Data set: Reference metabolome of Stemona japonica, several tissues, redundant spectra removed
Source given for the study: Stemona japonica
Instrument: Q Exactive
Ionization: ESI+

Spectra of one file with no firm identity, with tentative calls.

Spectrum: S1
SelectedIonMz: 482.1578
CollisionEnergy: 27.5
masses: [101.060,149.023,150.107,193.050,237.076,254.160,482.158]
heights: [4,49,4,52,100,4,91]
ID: Formula candidates: C22H29NO9P+ (94% of fragment height); C27H25NNaO6+ (94% of fragment height).

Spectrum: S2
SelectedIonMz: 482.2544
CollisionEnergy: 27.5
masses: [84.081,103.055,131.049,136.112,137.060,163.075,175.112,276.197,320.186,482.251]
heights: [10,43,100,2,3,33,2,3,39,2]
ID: Formula candidates: C28H36NO6+ (86% of fragment height). Small ions: 103.055 C8H7+.

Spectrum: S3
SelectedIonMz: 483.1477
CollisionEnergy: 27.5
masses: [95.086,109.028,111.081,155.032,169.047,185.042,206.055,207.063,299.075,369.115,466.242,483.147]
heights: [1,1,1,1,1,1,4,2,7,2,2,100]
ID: Formula candidates: C20H28NaO12+ (91% of fragment height). Top candidate: [M+Na]+ of C20H28O12. If C20H28NaO12+: assigned ions: 369.115 C15H22NaO9+, 299.075 C11H16NaO8+, 207.063 C9H12NaO4+.

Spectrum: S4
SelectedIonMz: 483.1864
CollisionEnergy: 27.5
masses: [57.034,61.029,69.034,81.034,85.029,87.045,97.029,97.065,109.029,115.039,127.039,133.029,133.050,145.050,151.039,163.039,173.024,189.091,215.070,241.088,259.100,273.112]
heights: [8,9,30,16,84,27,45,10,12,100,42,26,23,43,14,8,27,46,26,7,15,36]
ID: Small ions: 145.050 C6H9O4+, 133.050 C5H9O4+, 127.039 C6H7O3+, 115.039 C5H7O3+, 109.029 C6H5O2+, 97.029 C5H5O2+, 87.045 C4H7O2+, 85.029 C4H5O2+.

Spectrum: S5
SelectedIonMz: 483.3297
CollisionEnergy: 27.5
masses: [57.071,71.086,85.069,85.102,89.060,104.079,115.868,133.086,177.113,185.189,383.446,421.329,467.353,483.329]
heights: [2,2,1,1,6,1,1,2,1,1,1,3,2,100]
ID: Small ions: 133.086 C6H13O3+, 89.060 C4H9O2+.

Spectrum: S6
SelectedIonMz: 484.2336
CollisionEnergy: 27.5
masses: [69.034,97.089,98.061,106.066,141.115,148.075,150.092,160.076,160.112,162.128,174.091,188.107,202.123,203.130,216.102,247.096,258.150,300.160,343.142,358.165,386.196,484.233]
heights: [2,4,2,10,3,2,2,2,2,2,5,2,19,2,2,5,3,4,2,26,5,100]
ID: Tentative composition C27H34NO7+. Estimated probability 0.65.

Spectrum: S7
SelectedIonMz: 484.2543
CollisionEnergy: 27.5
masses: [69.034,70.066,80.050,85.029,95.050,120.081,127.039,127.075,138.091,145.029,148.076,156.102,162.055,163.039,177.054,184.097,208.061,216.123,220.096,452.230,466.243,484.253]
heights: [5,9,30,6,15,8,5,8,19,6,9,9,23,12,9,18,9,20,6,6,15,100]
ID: Fragments: 216.123 C10H18NO4+, 162.055 C9H8NO2+, 138.091 C8H12NO+, 80.050 C5H6N+. Ion C24H38NO9+, likely [M+H]+ of C24H37NO9; structure open. Estimated probability 0.84.

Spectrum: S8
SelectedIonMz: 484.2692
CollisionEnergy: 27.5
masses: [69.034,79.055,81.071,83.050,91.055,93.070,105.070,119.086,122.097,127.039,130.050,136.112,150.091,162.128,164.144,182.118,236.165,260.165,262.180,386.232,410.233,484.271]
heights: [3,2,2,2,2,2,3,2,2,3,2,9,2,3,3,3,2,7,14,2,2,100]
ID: Tentative composition C28H38NO6+. Estimated probability 0.83.

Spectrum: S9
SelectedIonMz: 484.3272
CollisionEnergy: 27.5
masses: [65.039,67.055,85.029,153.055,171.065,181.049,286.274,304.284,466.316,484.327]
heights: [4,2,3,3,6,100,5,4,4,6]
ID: Tentative composition C26H46NO7+. Estimated probability 0.86.

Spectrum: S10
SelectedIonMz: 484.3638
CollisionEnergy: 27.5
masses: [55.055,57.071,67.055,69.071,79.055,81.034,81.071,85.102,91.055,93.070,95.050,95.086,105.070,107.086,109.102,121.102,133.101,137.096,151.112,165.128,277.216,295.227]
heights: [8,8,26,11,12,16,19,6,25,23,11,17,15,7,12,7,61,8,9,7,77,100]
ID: Fragments: 295.227 C18H31O3+, 277.216 C18H29O2+, 133.101 C10H13+. Tentative composition C27H50NO6+.

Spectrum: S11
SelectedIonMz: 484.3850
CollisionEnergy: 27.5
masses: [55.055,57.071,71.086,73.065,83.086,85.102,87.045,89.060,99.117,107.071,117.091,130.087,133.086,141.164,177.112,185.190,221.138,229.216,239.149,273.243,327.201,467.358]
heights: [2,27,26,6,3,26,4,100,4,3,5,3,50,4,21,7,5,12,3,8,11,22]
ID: [M+NH4]+ of C24H50O8; a weak lead is CCCCCCCCCCOCCOCCOCCOCCOCCOCCOCCO or something close to it. Estimated probability 0.68.
Ranked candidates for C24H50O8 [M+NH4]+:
- 0.68 CCCCCCCCCCOCCOCCOCCOCCOCCOCCOCCO
- 0.32 something else

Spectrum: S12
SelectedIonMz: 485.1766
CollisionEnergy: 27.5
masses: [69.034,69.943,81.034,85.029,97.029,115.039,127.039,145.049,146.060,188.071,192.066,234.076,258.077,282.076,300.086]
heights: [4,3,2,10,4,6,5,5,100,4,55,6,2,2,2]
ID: Formula candidates: C21H29N2O11+ (72% of fragment height). Small ions: 115.039 C5H7O3+.

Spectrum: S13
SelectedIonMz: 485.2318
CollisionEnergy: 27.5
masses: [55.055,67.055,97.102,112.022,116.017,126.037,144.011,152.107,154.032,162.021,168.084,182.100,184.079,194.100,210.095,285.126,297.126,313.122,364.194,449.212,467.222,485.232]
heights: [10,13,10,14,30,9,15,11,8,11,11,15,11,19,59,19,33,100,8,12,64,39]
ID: Formula candidates: C23H37N2O7S+ (92% of fragment height). If C23H37N2O7S+: fragment formulas: 467.222 C23H35N2O6S+, 313.122 C14H21N2O4S+, 210.095 C11H16NOS+. Mass differences fit H2O to 467.222, 2 H2O to 449.212.

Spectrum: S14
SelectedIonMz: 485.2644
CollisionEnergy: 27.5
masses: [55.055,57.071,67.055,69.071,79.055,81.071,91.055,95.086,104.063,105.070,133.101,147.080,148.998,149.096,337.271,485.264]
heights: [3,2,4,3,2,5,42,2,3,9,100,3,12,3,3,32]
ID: Formula candidates: C23H43NaO7P+ (79% of fragment height). Small ions: 133.101 C10H13+, 105.070 C8H9+, 91.055 C7H7+.

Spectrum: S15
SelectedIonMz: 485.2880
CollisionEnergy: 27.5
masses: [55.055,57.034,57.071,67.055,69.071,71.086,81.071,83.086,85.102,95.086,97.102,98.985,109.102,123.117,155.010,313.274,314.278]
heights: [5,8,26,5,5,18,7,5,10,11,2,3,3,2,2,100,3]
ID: Assigned ions: 313.274 C19H37O3+, 95.086 C7H11+, 85.102 C6H13+, 71.086 C5H11+, 57.071 C4H9+, 57.034 C3H5O+. A weak lead: LPG 16:0, C22H45O9P, [M+H]+. Estimated probability 0.67.

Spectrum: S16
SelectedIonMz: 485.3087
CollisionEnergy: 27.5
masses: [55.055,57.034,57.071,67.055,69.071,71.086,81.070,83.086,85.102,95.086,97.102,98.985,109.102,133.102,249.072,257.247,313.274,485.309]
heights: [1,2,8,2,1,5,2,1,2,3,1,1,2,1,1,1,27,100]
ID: Formula candidates: C24H46NaO8+ (47% of fragment height). Small ions: 109.102 C8H13+, 83.086 C6H11+, 81.070 C6H9+.

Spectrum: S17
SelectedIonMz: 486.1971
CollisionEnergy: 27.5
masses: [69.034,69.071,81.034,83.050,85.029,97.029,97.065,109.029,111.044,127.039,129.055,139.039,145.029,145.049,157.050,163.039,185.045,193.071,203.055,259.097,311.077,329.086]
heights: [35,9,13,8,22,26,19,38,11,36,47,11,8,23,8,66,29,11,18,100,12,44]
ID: Assigned ions: 259.097 C15H15O4+, 163.039 C9H7O3+, 129.055 C6H9O3+. Tentative composition C22H32NO11+. Estimated probability 0.84.

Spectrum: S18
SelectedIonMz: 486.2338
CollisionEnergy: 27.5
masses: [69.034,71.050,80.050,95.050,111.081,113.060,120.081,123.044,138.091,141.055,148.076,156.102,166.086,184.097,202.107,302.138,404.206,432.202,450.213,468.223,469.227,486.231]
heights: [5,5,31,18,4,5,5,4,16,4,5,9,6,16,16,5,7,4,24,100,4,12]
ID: Assigned ions: 468.223 C23H34NO9+, 450.213 C23H32NO8+, 95.050 C6H7O+, 80.050 C5H6N+. Ion C23H36NO10+, likely [M+H]+ of C23H35NO10; structure open. Estimated probability 0.79.
Ranked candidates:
- 0.20 CCC(C)(O)C1(O)C(=O)OC2CCN3CC=C(COC(=O)C(O)(C(C)C)C(C)OC(=O)C1O)C23 as [M+H]+
- 0.05 CCCCC(CC(C)OC=O)C12C(OC(=O)C1OCC=CC(=O)OC)OC21CC(C)OC1=O as [M+NH4]+
- 0.75 something else

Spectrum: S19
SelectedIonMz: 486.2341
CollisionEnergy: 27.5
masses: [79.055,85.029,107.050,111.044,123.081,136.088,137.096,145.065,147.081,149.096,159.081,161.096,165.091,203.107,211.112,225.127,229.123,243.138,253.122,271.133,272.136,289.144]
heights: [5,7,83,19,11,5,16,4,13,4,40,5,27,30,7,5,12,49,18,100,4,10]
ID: Ion C23H36NO10+, likely [M+NH4]+ of C23H32O10; structure open. Estimated probability 0.97.

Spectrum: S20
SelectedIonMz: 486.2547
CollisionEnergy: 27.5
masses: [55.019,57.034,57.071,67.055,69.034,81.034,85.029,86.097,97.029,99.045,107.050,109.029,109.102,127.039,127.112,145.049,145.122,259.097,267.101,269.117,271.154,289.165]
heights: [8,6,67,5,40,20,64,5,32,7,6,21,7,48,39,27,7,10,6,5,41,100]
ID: Fragments: 289.165 C14H25O6+, 85.029 C4H5O2+, 57.071 C4H9+. [M+NH4]+ of C20H36O12; a weak lead is beta-fructofuranosyl 6-O-octanoyl-glucopyranoside, CCCCCCCC(=O)OCC1OC(OC2(CO)OC(CO)C(O)C2O)C(O)C(O)C1O or something close to it. Estimated probability 0.51.
Ranked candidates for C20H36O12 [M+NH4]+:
- 0.26 CCCCCCCC(=O)OCC1OC(OC2OC(CO)C(O)C(O)C2O)C(O)C(O)C1O
- 0.13 beta-fructofuranosyl 6-O-octanoyl-glucopyranoside, CCCCCCCC(=O)OCC1OC(OC2(CO)OC(CO)C(O)C2O)C(O)C(O)C1O
- 0.03 CCCCCCCC(=O)OCC1OC(OC2C(CO)OC(O)C(O)C2O)C(O)C(O)C1O
- 0.03 CCCCCCCC(=O)OC1C(OC2(CO)OC(CO)C(O)C2O)OC(CO)C(O)C1O
- 0.55 something else

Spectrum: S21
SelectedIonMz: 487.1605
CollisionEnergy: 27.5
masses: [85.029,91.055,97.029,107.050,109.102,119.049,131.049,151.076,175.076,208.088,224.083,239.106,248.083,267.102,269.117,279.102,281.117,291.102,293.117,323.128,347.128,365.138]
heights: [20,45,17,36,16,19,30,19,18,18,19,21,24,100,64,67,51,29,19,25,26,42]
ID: Main product ions: 365.138 C22H21O5+, 281.117 C18H17O3+, 279.102 C18H15O3+, 269.117 C17H17O3+, 267.102 C17H15O3+, 91.055 C7H7+. Tentative composition C25H27O10+. Estimated probability 0.62.

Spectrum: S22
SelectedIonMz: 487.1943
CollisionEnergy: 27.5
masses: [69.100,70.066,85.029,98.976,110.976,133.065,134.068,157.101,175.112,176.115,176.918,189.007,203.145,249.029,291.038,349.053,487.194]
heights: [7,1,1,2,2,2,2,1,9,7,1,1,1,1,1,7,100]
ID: Small ions: 157.101 C12H13+, 70.066 C4H8N+.
